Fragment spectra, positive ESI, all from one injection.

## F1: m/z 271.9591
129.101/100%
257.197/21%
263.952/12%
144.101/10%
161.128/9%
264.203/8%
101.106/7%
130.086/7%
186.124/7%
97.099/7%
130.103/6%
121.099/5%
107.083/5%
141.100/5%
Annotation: No formula scored well. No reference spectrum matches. tR 302 s.

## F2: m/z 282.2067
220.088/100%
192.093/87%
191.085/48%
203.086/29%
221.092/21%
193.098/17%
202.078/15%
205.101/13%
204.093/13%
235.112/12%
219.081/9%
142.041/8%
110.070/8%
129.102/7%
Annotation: Likely calcium adduct ion: CaC15H32NO+. tR 213 s.

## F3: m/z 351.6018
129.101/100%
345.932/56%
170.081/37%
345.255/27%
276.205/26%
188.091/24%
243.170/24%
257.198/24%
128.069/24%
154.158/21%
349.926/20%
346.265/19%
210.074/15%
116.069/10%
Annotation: Fragments with one fitting formula: 116.069 C5H10NO2+. No formula scored well. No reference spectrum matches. tR 327 s.

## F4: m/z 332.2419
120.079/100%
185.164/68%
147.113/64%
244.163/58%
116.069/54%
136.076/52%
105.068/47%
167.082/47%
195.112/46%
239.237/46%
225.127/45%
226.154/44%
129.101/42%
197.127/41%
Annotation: Fragments with one fitting formula: 116.069 C5H10NO2+. No formula scored well. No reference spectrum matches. tR 244 s.

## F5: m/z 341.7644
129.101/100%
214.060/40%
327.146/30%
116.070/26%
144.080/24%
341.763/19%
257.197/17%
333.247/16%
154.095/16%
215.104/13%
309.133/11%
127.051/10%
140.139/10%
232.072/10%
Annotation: Fragments with one fitting formula: 116.070 C5H10NO2+. No formula scored well. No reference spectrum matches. tR 413 s.

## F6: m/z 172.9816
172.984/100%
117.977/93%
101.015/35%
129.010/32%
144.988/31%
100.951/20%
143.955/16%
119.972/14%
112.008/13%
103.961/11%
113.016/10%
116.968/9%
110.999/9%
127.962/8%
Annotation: Ion C5H5N2OS2+, likely [M+H]+ of C5H4N2OS2; structure open. tR 457 s.
Peak assignments: 100.951 = C3HS2+ (C2H4N2O lost); 101.015 = C3H5N2S+ (C2OS lost); 103.961 = C2H2NS2+ (C3H3NO lost); 110.999 = C4H3N2S+ (CH2OS lost); 113.016 = C4H5N2S+ (COS lost); 117.977 = C3H4NS2+ (C2HNO lost); 127.962 = C4H2NS2+ (CH3NO lost); 129.010 = C4H5N2OS+ (CS lost); 143.955 = C4H2NOS2+ (CH3N lost); 144.988 = C4H5N2S2+ (CO lost); 172.984 = C5H5N2OS2+ precursor

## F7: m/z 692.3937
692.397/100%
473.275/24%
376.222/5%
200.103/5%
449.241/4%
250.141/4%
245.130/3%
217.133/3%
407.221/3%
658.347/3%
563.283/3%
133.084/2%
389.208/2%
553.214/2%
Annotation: Likely prexenocoumacin A, CC(C)CCCC(=O)NC(CC(N)=O)C(=O)NC(CCCN=C(N)N)C(O)C(O)C(=O)NC(CC(C)C)C1Cc2cccc(O)c2C(=O)O1 or a close isomer (C33H53N7O9, [M+H]+). tR 436 s.
Peak assignments: 217.133 = C13H17N2O+; 245.130 = C19H17+; 449.241 = C20H37N2O9+; 658.347 = C32H48N7O8+ (CH6O lost); 692.397 = C33H54N7O9+ precursor
Chance of each structure for C33H53N7O9 [M+H]+: 45% prexenocoumacin A, CC(C)CCCC(=O)NC(CC(N)=O)C(=O)NC(CCCN=C(N)N)C(O)C(O)C(=O)NC(CC(C)C)C1Cc2cccc(O)c2C(=O)O1; 55% not listed

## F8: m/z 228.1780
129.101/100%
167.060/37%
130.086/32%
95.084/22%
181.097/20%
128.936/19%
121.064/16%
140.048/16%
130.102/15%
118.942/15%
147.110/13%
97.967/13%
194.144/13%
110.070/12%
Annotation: No formula scored well. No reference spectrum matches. tR 413 s.

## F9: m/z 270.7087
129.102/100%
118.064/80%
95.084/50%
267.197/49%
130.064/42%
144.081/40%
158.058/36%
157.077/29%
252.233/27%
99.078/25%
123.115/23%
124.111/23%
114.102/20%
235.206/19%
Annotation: No formula scored well. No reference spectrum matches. tR 435 s.

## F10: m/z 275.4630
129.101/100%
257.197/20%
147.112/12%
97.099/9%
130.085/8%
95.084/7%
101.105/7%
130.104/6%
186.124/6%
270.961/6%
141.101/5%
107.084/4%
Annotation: No formula scored well. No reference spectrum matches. tR 369 s.

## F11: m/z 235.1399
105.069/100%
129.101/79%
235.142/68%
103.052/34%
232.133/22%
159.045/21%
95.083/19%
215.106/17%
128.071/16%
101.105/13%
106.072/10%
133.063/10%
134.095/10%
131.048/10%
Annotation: Ion C11H20N2NaO2+, likely [M+Na]+ of C11H20N2O2; structure open. Another ion of the same compound would help confirm this. tR 291 s.
Peak assignments: 101.105 = C5H13N2+; 105.069 = C8H9+; 128.071 = C6H10NO2+; 129.101 = C6H13N2O+; 134.095 = C9H12N+; 235.142 = C11H20N2NaO2+ precursor

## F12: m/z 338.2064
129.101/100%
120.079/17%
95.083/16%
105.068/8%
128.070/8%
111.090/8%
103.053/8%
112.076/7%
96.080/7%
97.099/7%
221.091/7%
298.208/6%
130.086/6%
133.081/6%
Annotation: Fragments with one fitting formula: 97.099 C7H13+. Ranked ion formulas (unconfirmed): C17H28N3O4+, score 0.42. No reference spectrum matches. tR 404 s.

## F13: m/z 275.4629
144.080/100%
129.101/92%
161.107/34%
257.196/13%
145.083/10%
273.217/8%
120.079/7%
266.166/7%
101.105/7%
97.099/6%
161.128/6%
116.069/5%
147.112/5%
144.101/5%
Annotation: No formula scored well. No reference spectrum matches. tR 324 s.

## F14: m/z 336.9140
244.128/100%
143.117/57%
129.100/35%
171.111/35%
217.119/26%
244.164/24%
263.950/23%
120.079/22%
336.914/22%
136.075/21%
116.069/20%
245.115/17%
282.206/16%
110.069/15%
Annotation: Fragments with one fitting formula: 116.069 C5H10NO2+. No formula scored well. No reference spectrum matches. tR 242 s.

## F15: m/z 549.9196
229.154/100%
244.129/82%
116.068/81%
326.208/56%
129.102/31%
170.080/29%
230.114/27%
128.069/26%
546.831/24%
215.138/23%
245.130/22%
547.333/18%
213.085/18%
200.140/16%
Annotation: Fragments with one fitting formula: 116.068 C5H10NO2+. No formula scored well. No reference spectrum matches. tR 371 s.

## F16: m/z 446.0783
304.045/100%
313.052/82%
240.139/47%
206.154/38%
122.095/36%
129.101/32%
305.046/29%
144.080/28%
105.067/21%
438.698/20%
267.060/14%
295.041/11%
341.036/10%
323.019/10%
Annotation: No formula scored well. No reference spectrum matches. tR 455 s.

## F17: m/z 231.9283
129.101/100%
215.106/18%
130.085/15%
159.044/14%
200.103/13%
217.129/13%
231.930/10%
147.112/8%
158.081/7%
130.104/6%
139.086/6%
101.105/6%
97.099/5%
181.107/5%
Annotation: No formula scored well. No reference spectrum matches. tR 304 s.

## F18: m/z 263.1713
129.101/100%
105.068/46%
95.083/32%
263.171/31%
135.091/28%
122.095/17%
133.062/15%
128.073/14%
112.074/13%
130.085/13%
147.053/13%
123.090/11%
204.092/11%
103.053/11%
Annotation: Ranked ion formulas (unconfirmed): C15H23N2O2+, score 0.11. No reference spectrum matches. tR 394 s.

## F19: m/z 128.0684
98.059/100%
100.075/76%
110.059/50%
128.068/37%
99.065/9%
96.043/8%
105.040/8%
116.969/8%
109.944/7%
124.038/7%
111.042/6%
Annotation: Ion C6H10NO2+, likely [M+H]+ of C6H9NO2; structure open. tR 327 s.
Peak assignments: 96.043 = C5H6NO+ (CH4O lost); 98.059 = C5H8NO+ (CH2O lost); 100.075 = C5H10NO+ (CO lost); 110.059 = C6H8NO+ (H2O lost); 111.042 = C6H7O2+ (NH3 lost); 128.068 = C6H10NO2+ precursor

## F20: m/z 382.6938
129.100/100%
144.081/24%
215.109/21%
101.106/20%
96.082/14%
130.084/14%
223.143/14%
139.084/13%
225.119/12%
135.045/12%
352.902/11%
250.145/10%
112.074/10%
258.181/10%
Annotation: Fragments with one fitting formula: 101.106 C5H13N2+, 96.082 C6H10N+. No formula scored well. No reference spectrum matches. tR 416 s.

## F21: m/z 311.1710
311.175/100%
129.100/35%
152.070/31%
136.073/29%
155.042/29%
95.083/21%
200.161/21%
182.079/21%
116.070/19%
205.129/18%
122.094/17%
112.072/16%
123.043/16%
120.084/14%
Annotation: Ion formula probably C19H23N2O2+. This scan alone may not settle the call. tR 431 s.

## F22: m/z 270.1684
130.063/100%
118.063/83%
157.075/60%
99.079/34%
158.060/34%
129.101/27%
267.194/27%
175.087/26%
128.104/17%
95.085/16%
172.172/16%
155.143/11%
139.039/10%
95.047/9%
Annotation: Ion formula probably C14H24NO4+. Another ion of the same compound would help confirm this. tR 438 s.
Peak assignments: 95.047 = C6H7O+; 95.085 = C7H11+; 99.079 = C6H11O+; 118.063 = C8H8N+; 128.104 = C7H14NO+; 130.063 = C9H8N+; 139.039 = C7H7O3+; 155.143 = C10H19O+

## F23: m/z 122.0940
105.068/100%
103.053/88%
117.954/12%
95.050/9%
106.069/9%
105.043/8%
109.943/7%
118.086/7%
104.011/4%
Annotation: Neutral losses: NH3 to 105.068. No formula scored well. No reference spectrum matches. tR 373 s.

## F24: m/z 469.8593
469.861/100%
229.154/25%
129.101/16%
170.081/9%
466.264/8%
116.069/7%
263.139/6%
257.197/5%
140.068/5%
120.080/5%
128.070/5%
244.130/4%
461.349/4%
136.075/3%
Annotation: Fragments with one fitting formula: 116.069 C5H10NO2+. No formula scored well. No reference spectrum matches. tR 324 s.

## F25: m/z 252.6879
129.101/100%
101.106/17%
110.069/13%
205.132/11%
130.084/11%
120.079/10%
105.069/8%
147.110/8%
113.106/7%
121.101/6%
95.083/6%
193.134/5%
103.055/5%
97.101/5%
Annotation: No formula scored well. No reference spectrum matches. tR 214 s.

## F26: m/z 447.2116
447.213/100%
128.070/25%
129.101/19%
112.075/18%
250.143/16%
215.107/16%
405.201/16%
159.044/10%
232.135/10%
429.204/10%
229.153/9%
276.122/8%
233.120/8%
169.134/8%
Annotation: Neutral losses: C2H2O to 405.201. Fragments with one fitting formula: 169.134 C9H17N2O+. No formula scored well. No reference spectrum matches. tR 396 s.

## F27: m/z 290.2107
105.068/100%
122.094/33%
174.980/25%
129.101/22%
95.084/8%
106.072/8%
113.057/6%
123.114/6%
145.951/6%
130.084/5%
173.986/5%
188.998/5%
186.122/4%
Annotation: Ion formula probably C18H28NO2+. tR 459 s.
Peak assignments: 95.084 = C7H11+; 105.068 = C8H9+; 113.057 = C6H9O2+; 122.094 = C8H12N+; 123.114 = C9H15+; 130.084 = C6H12NO2+

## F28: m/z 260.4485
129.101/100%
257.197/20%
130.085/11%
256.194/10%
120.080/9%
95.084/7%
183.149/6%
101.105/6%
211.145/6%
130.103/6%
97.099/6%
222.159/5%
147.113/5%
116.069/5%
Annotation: No formula scored well. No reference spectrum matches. tR 235 s.

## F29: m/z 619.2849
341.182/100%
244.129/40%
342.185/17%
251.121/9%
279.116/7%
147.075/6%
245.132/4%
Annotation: Ion C29H43N6O7S+, likely [M+H]+ of C29H42N6O7S; structure open. Class: Polypeptides. This scan alone may not settle the call. tR 258 s.
Peak assignments: 147.075 = C5H11N2O3+
Chance of each structure for C29H42N6O7S [M+H]+: 18% CSCCC(N)C(=O)NC(Cc1ccccc1)C(=O)N1CCCC1C(=O)N1CCCC1C(=O)NC(CCC(N)=O)C(=O)O (in silico); 82% not listed

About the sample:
Organism: Xenorhabdus
Instrument: impact
Preparation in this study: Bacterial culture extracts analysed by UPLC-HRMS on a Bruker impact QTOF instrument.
Dataset: Xenorhabdus Photorhabdus GoetheUni
